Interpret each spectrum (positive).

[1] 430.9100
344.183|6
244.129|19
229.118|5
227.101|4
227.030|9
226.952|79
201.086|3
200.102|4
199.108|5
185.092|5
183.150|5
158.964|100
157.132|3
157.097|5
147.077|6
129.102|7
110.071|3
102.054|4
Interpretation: Likely inorganic or metal-containing ion. This scan alone may not settle the call. Estimated probability 0.73. Observed at 1.5 min.

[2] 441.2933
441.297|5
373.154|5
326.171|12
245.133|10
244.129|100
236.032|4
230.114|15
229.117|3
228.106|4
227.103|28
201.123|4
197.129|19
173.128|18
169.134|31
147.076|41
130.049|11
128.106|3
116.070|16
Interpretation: Formula candidates: C23H41N2O6+ (85% of fragment height). Low-mass fragments fit 116.070 C5H10NO2+. Observed at 1.6 min.

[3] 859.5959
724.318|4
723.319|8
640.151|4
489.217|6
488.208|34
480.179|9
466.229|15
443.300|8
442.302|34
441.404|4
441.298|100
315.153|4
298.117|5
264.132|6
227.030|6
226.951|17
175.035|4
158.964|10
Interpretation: Tentative composition C52H84NaO8+. This scan alone may not settle the call. Estimated probability 0.90. Observed at 1.6 min.
Annotated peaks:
175.035 C8H8NaO3+
227.030 C11H8NaO4+
489.217 C28H34NaO6+
Candidates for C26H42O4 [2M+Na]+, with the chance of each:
29% Diisononyl phthalate, CC(C)CCCCCCOC(=O)c1ccccc1C(=O)OCCCCCCC(C)C
5% Dinonyl phthalate, CCCCCCCCCOC(=O)c1ccccc1C(=O)OCCCCCCCCC
4% bis(2-ethylheptyl) benzene-1,2-dicarboxylate, CCCCCC(CC)COC(=O)c1ccccc1C(=O)OCC(CC)CCCCC
4% bis(2,6-dimethylheptyl) benzene-1,2-dicarboxylate, CC(C)CCCC(C)COC(=O)c1ccccc1C(=O)OCC(C)CCCC(C)C
3% Di(2,6-dimethyl-4-heptyl) phthalate, CC(C)CC(CC(C)C)OC(=O)c1ccccc1C(=O)OC(CC(C)C)CC(C)C
55% not listed

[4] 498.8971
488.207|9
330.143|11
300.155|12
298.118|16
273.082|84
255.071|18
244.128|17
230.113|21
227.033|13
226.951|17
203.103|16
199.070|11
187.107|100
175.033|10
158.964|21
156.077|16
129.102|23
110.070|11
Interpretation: Likely inorganic or metal-containing ion. This scan alone may not settle the call. Estimated probability 0.62. Observed at 1.6 min.

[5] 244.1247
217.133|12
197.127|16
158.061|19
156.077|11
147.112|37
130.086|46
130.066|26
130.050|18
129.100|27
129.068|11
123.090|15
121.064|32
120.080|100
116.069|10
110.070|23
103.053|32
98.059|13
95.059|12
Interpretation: Low-mass fragments fit 116.069 C5H10NO2+. Observed at 1.6 min.

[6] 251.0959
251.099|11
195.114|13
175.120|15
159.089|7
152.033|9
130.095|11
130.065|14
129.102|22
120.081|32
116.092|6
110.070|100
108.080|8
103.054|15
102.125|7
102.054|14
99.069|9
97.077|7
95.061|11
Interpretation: Low-mass fragments fit 97.077 C5H9N2+, 95.061 C5H7N2+. Observed at 1.6 min.

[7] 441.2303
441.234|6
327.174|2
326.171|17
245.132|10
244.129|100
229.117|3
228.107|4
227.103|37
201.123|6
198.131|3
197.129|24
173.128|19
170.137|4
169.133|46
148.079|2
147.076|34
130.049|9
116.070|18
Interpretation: Likely formula C20H32N4O7 ([M+H]+, ion C20H33N4O7+). This scan alone may not settle the call. Estimated probability 0.77. Observed at 1.6 min.
Annotated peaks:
116.070 C5H10NO2+
130.049 C5H8NO3+
147.076 C5H11N2O3+
169.133 C9H17N2O+
173.128 C8H17N2O2+
197.129 C10H17N2O2+
201.123 C9H17N2O3+
326.171 C15H24N3O5+
441.234 precursor

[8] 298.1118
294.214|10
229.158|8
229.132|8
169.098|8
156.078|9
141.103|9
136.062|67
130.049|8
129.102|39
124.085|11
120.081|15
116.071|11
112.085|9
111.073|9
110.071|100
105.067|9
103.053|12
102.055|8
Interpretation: The ion is C11H16N5O5+. Likely class: Purine nucleosides. This scan alone may not settle the call. Estimated probability 0.97. Observed at 1.7 min.
Annotated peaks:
102.055 C4H8NO2+
103.053 C8H7+
105.067 C8H9+
110.071 C5H8N3+
112.085 C5H10N3+
116.071 C5H10NO2+
124.085 C6H10N3+
130.049 C5H8NO3+
136.062 C5H6N5+
169.098 C8H13N2O2+

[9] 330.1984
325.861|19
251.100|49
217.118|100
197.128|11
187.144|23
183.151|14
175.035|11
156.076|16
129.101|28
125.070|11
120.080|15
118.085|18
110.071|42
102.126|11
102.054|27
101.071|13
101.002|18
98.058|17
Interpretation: Likely formula C15H27N3O5 ([M+H]+, ion C15H28N3O5+). This scan alone may not settle the call. Estimated probability 0.80. Observed at 1.7 min.
Annotated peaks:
98.058 C5H8NO+
101.071 C4H9N2O+
102.054 C4H8NO2+
102.126 C6H16N+
110.071 C5H8N3+
118.085 C5H12NO2+
125.070 C6H9N2O+
156.076 C6H10N3O2+
175.035 C5H7N2O5+
187.144 C9H19N2O2+
197.128 C10H17N2O2+
217.118 C9H17N2O4+

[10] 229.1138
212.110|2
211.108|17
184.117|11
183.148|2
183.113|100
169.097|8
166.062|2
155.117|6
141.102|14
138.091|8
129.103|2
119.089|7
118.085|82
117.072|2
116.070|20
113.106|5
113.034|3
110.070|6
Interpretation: Likely formula C10H16N2O4 ([M+H]+, ion C10H17N2O4+). Likely class: Carboxylic acids and derivatives. Estimated probability 0.90. Observed at 1.7 min.
Annotated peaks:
113.106 C6H13N2+
116.070 C5H10NO2+
118.085 C5H12NO2+
138.091 C8H12NO+ loss of C2H5NO3
141.102 C7H13N2O+ loss of C3H4O3
155.117 C8H15N2O+ loss of C2H2O3
169.097 C8H13N2O2+ loss of C2H4O2
183.113 C9H15N2O2+ loss of CH2O2
211.108 C10H15N2O3+ loss of H2O
Candidates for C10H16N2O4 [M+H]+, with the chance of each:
30% Pyroglutamylvaline, CC(C)C(NC(=O)C1CCC(=O)N1)C(=O)O
11% 3-(3,6-dioxo-5-propan-2-ylpiperazin-2-yl)propanoic acid, CC(C)C1NC(=O)C(CCC(=O)O)NC1=O
59% not listed

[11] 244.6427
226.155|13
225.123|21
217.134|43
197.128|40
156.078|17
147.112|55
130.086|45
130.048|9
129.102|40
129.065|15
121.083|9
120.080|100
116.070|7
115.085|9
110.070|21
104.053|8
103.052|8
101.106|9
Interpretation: Not annotated. Observed at 1.7 min.

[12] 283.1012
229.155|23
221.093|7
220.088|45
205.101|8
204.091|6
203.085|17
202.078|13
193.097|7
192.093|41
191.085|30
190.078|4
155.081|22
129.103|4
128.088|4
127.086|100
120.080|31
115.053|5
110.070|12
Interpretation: The ion is C14H16N2NaO3+. This ion alone may not settle the call. Observed at 1.7 min.

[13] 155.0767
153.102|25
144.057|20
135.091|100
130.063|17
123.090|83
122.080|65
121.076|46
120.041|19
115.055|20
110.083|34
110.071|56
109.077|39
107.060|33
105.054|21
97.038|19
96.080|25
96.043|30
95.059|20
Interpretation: Tentative composition C2H11N4O4+. Possibly formed in the source. Much of the strong signal is not assigned to this ion. Observed at 1.9 min.

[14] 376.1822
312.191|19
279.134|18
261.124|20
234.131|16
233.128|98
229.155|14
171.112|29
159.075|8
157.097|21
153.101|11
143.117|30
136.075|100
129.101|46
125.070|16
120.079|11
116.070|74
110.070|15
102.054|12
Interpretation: Likely formula C19H25N3O5 ([M+H]+, ion C19H26N3O5+). This scan alone may not settle the call. Estimated probability 0.83. Observed at 1.9 min.
Annotated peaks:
102.054 C4H8NO2+
110.070 C5H8N3+
116.070 C5H10NO2+
125.070 C6H9N2O+
136.075 C8H10NO+
143.117 C7H15N2O+
153.101 C8H13N2O+
157.097 C7H13N2O2+
159.075 C6H11N2O3+
171.112 C8H15N2O2+
279.134 C14H19N2O4+ loss of C5H7NO
Candidates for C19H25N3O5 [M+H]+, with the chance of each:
35% Pro-Tyr-Pro, O=C(NC(Cc1ccc(O)cc1)C(=O)N1CCCC1C(=O)O)C1CCCN1
3% Tyr-Pro-Pro, NC(Cc1ccc(O)cc1)C(=O)N1CCCC1C(=O)N1CCCC1C(=O)O
62% not listed

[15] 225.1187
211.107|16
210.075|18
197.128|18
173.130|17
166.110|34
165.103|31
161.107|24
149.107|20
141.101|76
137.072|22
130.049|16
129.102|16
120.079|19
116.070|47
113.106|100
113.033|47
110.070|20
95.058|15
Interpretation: Low-mass fragments fit 116.070 C5H10NO2+, 113.106 C6H13N2+. Observed at 1.9 min.

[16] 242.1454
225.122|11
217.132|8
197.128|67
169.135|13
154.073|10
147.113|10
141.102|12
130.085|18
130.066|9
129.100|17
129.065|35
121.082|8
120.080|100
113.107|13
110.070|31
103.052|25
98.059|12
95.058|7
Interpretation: Tentative composition C11H20N3O3+. This scan alone may not settle the call. Estimated probability 0.77. Observed at 1.9 min.
Annotated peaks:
98.059 C5H8NO+
103.052 C8H7+
110.070 C5H8N3+
113.107 C6H13N2+
129.065 C5H9N2O2+
130.085 C6H12NO2+
141.102 C7H13N2O+
147.113 C6H15N2O2+ loss of C5H5NO
169.135 C9H17N2O+ loss of C2H3NO2
197.128 C10H17N2O2+ loss of CH3NO
225.122 C11H17N2O3+ loss of NH3

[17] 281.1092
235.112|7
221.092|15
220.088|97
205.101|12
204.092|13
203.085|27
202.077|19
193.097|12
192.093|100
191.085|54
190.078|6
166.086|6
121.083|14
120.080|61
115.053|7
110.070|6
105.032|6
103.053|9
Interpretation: Tentative composition C13H17N2O5+. This scan alone may not settle the call. Much of the strong signal is not assigned to this ion. Observed at 2.0 min.

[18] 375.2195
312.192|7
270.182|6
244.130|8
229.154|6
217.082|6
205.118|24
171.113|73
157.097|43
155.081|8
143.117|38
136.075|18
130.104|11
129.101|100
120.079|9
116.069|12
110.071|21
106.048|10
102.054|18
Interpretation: Likely formula C16H30N4O6 ([M+H]+, ion C16H31N4O6+). Estimated probability 0.75. Observed at 2.0 min.
Annotated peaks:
102.054 C4H8NO2+
106.048 C3H8NO3+
110.071 C5H8N3+
116.069 C5H10NO2+
136.075 C8H10NO+
143.117 C7H15N2O+
155.081 C7H11N2O2+
157.097 C7H13N2O2+
171.113 C8H15N2O2+
205.118 C8H17N2O4+
229.154 C11H21N2O3+
270.182 C13H24N3O3+
312.192 C15H26N3O4+ loss of CH5NO2

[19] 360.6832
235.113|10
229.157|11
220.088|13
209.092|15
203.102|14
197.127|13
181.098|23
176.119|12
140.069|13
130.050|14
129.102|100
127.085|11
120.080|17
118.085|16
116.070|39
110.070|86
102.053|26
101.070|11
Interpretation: Low-mass fragments fit 118.085 C5H12NO2+, 116.070 C5H10NO2+, 102.053 C4H8NO2+, 101.070 C4H9N2O+. Observed at 2.0 min.

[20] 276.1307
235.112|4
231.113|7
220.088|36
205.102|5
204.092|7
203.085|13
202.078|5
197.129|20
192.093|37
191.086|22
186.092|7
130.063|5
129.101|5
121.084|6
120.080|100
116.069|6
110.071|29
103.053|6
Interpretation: Tentative composition C14H18N3O3+. This scan alone may not settle the call. Estimated probability 0.74. Observed at 2.2 min.
Annotated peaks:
103.053 C8H7+
110.071 C5H8N3+
116.069 C5H10NO2+
130.063 C9H8N+
186.092 C12H12NO+ loss of C2H6N2O2
231.113 C13H15N2O2+ loss of CH3NO
Candidates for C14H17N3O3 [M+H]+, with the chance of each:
46% Cyclo(S-Phe-S-Gln), NC(=O)CCC1NC(=O)C(Cc2ccccc2)NC1=O
54% not listed

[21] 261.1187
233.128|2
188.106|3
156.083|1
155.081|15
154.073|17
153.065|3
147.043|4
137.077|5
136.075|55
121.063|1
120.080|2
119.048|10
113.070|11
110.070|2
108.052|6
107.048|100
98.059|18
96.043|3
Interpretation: Likely cyclo(tyrosyl-prolyl), O=C1NC(Cc2ccc(O)cc2)C(=O)N2CCCC12 or a close isomer (C14H16N2O3, [M+H]+). Estimated probability 0.87. Observed at 2.2 min.
Annotated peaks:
98.059 C5H8NO+
107.048 C7H7O+
113.070 C5H9N2O+
119.048 C8H7O+
136.075 C8H10NO+
155.081 C7H11N2O2+
Candidates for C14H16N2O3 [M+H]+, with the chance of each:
87% cyclo(tyrosyl-prolyl), O=C1NC(Cc2ccc(O)cc2)C(=O)N2CCCC12
4% O=C1NC2CCCN(C2=O)C1Cc1ccc(O)cc1
9% not listed

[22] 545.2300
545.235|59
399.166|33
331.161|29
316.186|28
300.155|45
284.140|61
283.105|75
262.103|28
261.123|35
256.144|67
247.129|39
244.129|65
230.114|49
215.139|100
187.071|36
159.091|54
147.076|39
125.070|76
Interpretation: Likely formula C25H32N6O8 ([M+H]+, ion C25H33N6O8+). This scan alone may not settle the call. Estimated probability 0.88. Observed at 2.3 min.
Annotated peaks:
125.070 C6H9N2O+
147.076 C5H11N2O3+
159.091 C10H11N2+
256.144 C15H18N3O+
399.166 C20H23N4O5+
545.235 precursor
Candidates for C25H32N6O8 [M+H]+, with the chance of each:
17% NC(=O)CCC(NC(=O)C(CC(=O)O)NC(=O)C(Cc1c[nH]c2ccccc12)NC(=O)C1CCCN1)C(=O)O (in silico)
83% not listed

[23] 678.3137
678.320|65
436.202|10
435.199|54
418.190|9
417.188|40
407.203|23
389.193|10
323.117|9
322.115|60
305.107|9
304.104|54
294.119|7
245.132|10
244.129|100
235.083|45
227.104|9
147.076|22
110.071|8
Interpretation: Tentative composition C29H44N9O10+. Estimated probability 0.61. Observed at 2.3 min.
Annotated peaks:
110.071 C5H8N3+
147.076 C5H11N2O3+
678.320 precursor

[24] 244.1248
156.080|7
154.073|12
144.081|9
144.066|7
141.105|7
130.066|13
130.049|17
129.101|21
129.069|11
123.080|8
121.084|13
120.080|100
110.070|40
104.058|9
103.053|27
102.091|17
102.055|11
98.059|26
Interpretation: Low-mass fragments fit 102.055 C4H8NO2+. Observed at 2.3 min.

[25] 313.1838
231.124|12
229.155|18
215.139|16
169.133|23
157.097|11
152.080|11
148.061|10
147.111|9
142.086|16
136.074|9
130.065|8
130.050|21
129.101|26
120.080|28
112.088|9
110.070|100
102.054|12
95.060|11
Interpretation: Formula candidates: C14H25N4O4+ (100% of fragment height). Low-mass fragments fit 102.054 C4H8NO2+. Observed at 2.4 min.

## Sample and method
Sample origin: Photorhabdus or Xenorhabdus
Acquired on: impact
Study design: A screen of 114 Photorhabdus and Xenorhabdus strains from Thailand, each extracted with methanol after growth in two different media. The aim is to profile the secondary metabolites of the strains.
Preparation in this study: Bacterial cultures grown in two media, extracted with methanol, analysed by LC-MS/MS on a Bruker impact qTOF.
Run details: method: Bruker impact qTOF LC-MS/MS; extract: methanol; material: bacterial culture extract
Data set: PhotoXeno Thai screen
